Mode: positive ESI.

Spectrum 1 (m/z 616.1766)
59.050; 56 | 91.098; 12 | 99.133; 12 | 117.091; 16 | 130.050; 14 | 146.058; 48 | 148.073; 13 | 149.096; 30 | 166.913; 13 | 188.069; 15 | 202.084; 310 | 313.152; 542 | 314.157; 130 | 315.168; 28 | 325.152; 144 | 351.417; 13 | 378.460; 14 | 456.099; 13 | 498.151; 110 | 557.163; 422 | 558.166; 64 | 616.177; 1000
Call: Formula candidates: C28H30N3O13+ 0.09. Fragments with one fitting formula: 149.096 C10H13O+, 59.050 C3H7O+. It comes off at 5.4 min.

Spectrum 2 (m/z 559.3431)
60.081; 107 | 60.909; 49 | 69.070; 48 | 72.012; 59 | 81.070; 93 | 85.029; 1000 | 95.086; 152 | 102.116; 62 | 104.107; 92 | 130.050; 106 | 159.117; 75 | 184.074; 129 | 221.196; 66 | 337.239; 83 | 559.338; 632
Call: Fragments with one fitting formula: 130.050 C5H8NO3+, 95.086 C7H11+, 85.029 C4H5O2+, 81.070 C6H9+, 60.081 C3H10N+. Commonly read as 85.029 (the acylcarnitine marker), though other structures fit. It comes off at 5.4 min.

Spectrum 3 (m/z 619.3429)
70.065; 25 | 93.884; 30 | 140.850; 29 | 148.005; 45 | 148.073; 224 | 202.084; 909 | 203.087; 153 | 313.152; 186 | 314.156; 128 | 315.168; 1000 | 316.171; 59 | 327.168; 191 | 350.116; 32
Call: Peaks explained: 202.084 C10H13NNaO2+, 148.073 C7H11NNaO+. [M+Na]+ of C33H48N4O6, probably Stercobilinogen, CCC1C(=O)NC(Cc2[nH]c(Cc3[nH]c(CC4NC(=O)C(C)C4CC)c(C)c3CCC(=O)O)c(CCC(=O)O)c2C)C1C. It comes off at 5.4 min.
Structure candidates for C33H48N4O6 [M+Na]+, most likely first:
  Stercobilinogen, CCC1C(=O)NC(Cc2[nH]c(Cc3[nH]c(CC4NC(=O)C(C)C4CC)c(C)c3CCC(=O)O)c(CCC(=O)O)c2C)C1C 76%
  something else 24%

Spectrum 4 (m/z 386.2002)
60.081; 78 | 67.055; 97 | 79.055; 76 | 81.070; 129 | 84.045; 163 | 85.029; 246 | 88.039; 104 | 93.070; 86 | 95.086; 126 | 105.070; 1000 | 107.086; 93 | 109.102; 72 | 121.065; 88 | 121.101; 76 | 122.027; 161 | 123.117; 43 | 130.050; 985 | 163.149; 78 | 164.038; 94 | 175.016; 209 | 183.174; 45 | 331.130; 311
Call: C19H32NO5S+; most likely C19H31NO5S as [M+H]+. No structure assigned. Class: Carboxylic acids and derivatives. This scan alone may not settle the call. It comes off at 5.4 min.

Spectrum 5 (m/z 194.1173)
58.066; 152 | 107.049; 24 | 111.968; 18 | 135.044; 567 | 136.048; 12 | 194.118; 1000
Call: Main product ions: 135.044 C8H7O2+, 107.049 C7H7O+, 58.066 C3H8N+. [M]+ of C11H16NO2; best candidate, uncertain: (4-carboxyphenyl)methyl-trimethylazanium, C[N+](C)(C)Cc1ccc(C(=O)O)cc1. It comes off at 5.5 min.
Structure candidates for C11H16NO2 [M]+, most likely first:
  (4-carboxyphenyl)methyl-trimethylazanium, C[N+](C)(C)Cc1ccc(C(=O)O)cc1 58%
  (3-carboxyphenyl)methyl-trimethylazanium, C[N+](C)(C)Cc1cccc(C(=O)O)c1 6%
  something else 36%

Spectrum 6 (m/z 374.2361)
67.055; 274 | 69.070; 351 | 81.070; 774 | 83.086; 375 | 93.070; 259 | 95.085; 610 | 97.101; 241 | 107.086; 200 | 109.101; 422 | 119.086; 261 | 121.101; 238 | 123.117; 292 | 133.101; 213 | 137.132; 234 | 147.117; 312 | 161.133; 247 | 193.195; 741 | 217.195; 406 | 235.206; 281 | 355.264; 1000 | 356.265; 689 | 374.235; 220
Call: Fragments: 193.195 C14H25+, 81.070 C6H9+. C19H36NO4S+; most likely C19H35NO4S as [M+H]+. No structure assigned. It comes off at 5.5 min.
Structure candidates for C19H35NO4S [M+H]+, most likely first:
  CCCCCCC=CCCCCCC(CC(=O)O)SCC(N)C(=O)O (in silico) 10%
  something else 90%

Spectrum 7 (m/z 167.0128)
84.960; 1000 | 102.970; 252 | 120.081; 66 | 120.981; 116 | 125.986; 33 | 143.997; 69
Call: Likely inorganic or metal-containing ion. It comes off at 5.5 min.

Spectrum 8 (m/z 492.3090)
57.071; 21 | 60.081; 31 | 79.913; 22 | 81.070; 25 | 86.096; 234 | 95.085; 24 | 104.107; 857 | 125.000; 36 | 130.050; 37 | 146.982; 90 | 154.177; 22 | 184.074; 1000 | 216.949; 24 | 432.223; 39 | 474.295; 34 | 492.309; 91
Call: Assigned ions: 184.074 C5H15NO4P+, 104.107 C5H14NO+, 86.096 C5H12N+. Tentatively the lipid LPC 16:2 (C24H46NO7P, [M+H]+). It comes off at 5.5 min.
